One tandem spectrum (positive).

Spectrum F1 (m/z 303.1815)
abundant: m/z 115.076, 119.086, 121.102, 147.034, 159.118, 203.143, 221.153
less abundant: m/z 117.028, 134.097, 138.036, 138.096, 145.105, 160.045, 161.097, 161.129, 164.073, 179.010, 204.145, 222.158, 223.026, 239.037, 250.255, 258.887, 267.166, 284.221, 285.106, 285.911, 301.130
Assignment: Ion formula probably C15H27O6+. This ion alone may not settle the call. Eluted at 2.9 min.

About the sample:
Organism: Homo sapiens
Instrument: maXis
Study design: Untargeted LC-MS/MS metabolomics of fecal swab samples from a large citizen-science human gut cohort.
Material: feces
Clinical group: unhealthy (not otherwise specified)
Extract: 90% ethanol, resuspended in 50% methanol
Title: AmericanGut3K dataset
Accession: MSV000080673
